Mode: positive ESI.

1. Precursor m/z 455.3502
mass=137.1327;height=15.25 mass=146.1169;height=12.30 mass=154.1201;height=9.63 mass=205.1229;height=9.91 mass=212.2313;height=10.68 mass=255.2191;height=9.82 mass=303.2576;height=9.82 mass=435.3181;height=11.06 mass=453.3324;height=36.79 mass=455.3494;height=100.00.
Best ion formula, uncertain: C30H47O3+. Elutes at 576 s.

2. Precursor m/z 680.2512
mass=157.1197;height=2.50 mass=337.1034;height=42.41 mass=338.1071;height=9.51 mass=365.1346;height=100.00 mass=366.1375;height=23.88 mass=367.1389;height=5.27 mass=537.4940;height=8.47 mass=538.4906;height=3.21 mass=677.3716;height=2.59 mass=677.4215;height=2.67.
Formula candidates: C30H43NNaO15+ 0.12. Elutes at 582 s.

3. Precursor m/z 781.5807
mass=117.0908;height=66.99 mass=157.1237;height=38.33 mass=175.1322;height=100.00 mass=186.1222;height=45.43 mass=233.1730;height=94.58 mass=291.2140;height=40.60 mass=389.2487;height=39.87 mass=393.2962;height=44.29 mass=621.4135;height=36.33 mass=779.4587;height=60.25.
Fragments with one fitting formula: 117.0908 C6H13O2+. Elutes at 586 s.

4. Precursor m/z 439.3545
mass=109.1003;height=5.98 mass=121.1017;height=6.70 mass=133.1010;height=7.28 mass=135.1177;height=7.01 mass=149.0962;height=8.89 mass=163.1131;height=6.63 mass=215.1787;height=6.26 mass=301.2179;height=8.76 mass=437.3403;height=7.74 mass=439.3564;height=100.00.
The ion is C30H47O2+. Elutes at 577 s.

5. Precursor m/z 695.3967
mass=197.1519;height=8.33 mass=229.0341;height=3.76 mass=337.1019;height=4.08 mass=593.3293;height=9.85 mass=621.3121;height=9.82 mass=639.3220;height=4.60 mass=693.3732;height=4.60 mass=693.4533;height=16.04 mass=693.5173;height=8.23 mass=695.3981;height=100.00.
No confident match or formula. Elutes at 578 s.

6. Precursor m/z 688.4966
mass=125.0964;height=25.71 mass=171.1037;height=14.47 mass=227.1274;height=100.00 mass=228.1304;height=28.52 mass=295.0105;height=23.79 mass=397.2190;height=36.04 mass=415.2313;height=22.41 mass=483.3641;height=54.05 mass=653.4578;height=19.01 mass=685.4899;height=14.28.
Losses from the precursor: H2O + NH3 to 653.4578. Best ion formula, uncertain: C37H70NO10+. Elutes at 574 s.

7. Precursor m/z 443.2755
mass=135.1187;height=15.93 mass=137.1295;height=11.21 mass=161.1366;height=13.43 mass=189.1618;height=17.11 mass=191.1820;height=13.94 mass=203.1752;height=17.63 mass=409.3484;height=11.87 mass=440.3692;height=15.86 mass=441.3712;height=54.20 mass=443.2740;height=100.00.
Best ion formula, uncertain: C25H40NaO5+. Elutes at 575 s.

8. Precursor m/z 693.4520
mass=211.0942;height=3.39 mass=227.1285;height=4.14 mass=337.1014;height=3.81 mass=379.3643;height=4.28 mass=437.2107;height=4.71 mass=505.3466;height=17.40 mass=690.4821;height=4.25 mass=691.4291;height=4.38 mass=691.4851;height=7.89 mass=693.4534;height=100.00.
Best ion formula, uncertain: C37H66NaO10+. This ion alone may not settle the call. Elutes at 574 s.

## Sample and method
Species: Homo sapiens
Mass spectrometer: maXis
Study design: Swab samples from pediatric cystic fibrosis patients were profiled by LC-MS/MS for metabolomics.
Method: maXis LC-MS/MS
Clinical group: pediatric cystic fibrosis
Project: Pediatric CF samples
